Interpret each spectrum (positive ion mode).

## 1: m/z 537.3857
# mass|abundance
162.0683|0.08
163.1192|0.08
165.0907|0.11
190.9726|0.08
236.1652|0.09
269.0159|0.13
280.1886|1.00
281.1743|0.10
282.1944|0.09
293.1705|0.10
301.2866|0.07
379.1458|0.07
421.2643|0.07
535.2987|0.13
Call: Likely N-Lauroylglycine, CCCCCCCCCCCC(=O)NCC(=O)O or a close isomer (C14H27NO3, [2M+Na]+). Class: Carboxylic acids and derivatives. This ion alone may not settle the call. (p = 0.83). Elutes at 5.5 min.
Peak formulas, by exact mass: 163.1192 = C8H16N2Na+; 165.0907 = C10H13O2+; 236.1652 = C14H22NO2+; 421.2643 = C21H38N2NaO5+

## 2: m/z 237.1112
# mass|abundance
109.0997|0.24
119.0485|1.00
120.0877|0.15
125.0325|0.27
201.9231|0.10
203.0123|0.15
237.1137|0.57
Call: Ion formula probably C13H17O4+. A better scan would help confirm this. (p = 0.83). Elutes at 5.5 min.
Peak formulas, by exact mass: 119.0485 = C8H7O+; 237.1137 = C13H17O4+ precursor

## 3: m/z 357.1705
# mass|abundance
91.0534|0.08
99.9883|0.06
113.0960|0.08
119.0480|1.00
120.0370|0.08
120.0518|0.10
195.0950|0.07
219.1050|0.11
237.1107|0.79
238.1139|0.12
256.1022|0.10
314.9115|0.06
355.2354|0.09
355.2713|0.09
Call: Ion formula probably C21H25O5+. A better scan would help confirm this. (p = 0.78). Elutes at 5.5 min.
Peak formulas, by exact mass: 91.0534 = C7H7+; 113.0960 = C7H13O+; 119.0480 = C8H7O+; 237.1107 = C13H17O4+

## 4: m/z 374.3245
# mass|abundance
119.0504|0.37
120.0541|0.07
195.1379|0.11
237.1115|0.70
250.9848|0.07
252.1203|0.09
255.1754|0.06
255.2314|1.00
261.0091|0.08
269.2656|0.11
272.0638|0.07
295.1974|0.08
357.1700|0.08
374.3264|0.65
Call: Ion formula probably C21H44NO4+. A better scan would help confirm this. Elutes at 5.5 min.

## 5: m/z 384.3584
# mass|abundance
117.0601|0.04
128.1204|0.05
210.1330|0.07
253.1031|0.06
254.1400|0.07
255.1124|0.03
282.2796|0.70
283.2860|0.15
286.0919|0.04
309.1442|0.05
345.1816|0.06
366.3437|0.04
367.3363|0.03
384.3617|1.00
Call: Ranked ion formulas (unconfirmed): C22H46N3O2+ 0.12. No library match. Elutes at 5.7 min.

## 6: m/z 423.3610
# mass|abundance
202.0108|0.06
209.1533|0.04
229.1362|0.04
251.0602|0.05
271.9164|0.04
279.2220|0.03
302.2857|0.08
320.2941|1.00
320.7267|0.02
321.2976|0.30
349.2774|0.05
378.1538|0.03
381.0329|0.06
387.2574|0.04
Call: Ion formula probably C25H47N2O3+. A better scan would help confirm this. (p = 0.70). Elutes at 5.7 min.
Ranked candidates for C25H46N2O3 [M+H]+: CCCCCC=CCC=CCCCCCCCC(=O)NCCC[N+](C)(C)CC(=O)[O-], p=0.28; not listed, p=0.72
Peak formulas, by exact mass: 209.1533 = C13H21O2+; 302.2857 = C21H36N+; 320.2941 = C21H38NO+

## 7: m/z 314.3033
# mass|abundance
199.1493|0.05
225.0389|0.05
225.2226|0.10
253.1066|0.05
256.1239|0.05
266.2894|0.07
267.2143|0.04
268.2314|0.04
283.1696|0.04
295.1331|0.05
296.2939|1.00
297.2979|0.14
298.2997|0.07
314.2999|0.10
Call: Ion C19H40NO2+, likely [M+H]+ of C19H39NO2; structure open. A better scan would help confirm this. (p = 0.81). Elutes at 5.7 min.
Peak formulas, by exact mass: 225.2226 = C15H29O+; 296.2939 = C19H38NO+

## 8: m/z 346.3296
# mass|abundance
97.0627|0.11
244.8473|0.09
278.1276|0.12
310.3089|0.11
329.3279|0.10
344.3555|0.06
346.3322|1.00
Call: Ion formula probably C20H44NO3+. A better scan would help confirm this. Elutes at 5.8 min.

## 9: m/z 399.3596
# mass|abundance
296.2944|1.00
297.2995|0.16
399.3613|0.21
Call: Likely pendecamaine, CCCCCCCCCCCCCCCC(=O)NCCC[N+](C)(C)CC(=O)[O-] or a close isomer (C23H46N2O3, [M+H]+). Class: Carboxylic acids and derivatives. (p = 0.80). Elutes at 5.8 min.
Ranked candidates for C23H46N2O3 [M+H]+: pendecamaine, CCCCCCCCCCCCCCCC(=O)NCCC[N+](C)(C)CC(=O)[O-], p=0.80; not listed, p=0.20
Peak formulas, by exact mass: 296.2944 = C19H38NO+; 399.3613 = C23H47N2O3+ precursor

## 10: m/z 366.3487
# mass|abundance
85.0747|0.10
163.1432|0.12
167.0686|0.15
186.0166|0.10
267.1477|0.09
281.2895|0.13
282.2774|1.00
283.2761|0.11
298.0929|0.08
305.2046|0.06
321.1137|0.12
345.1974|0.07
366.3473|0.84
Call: By mass alone: 163.1432 C7H19N2O2+, 85.0747 C4H9N2+. Ranked ion formulas (unconfirmed): C22H44N3O+ 0.16. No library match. Elutes at 5.8 min.

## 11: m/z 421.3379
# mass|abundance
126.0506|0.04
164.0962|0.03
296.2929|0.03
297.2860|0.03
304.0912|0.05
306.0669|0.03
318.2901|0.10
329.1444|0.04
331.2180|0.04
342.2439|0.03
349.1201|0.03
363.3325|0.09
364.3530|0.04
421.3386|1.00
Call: Ion formula probably C23H46N2NaO3+. A better scan would help confirm this. Elutes at 5.9 min.

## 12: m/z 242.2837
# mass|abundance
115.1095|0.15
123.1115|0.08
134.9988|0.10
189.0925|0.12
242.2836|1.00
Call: Ion formula C16H36N+; adduct and structure open. Elutes at 5.9 min.

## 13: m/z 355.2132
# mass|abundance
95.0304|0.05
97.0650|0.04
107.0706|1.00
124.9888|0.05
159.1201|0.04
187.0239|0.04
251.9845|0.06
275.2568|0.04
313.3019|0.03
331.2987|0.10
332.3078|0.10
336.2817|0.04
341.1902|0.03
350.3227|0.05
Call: Tentatively 2-(2-dodecoxyethoxy)ethyl hydrogen sulfate, CCCCCCCCCCCCOCCOCCOS(=O)(=O)O or a related isomer (C16H34O6S, [M+H]+). Class: Organic sulfuric acids and derivatives. A better scan would help confirm this. (p = 0.70). Elutes at 5.9 min.
Ranked candidates for C16H34O6S [M+H]+: 2-(2-dodecoxyethoxy)ethyl hydrogen sulfate, CCCCCCCCCCCCOCCOCCOS(=O)(=O)O, p=0.70; not listed, p=0.30
Peak formulas, by exact mass: 107.0706 = C4H11O3+; 159.1201 = C9H19S+

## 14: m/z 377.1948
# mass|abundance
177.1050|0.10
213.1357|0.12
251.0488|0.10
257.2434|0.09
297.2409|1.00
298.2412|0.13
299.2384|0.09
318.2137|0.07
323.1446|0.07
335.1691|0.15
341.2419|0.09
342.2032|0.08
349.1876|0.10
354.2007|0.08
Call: Ion C16H34NaO6S+, likely [M+Na]+ of C16H34O6S; structure open. A better scan would help confirm this. (p = 0.90). Elutes at 5.9 min.
Ranked candidates for C16H34O6S [M+Na]+: 2-(2-dodecoxyethoxy)ethyl hydrogen sulfate, CCCCCCCCCCCCOCCOCCOS(=O)(=O)O, p=0.38; not listed, p=0.62
Peak formulas, by exact mass: 297.2409 = C16H34NaO3+

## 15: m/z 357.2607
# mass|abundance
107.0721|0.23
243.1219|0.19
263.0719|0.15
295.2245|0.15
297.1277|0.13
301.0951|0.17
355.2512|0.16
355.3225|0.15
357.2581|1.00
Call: Ion formula C18H38NaO5+; adduct and structure open. This ion alone may not settle the call. Elutes at 5.9 min.

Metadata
Organism: Homo sapiens
MS platform: maXis
Study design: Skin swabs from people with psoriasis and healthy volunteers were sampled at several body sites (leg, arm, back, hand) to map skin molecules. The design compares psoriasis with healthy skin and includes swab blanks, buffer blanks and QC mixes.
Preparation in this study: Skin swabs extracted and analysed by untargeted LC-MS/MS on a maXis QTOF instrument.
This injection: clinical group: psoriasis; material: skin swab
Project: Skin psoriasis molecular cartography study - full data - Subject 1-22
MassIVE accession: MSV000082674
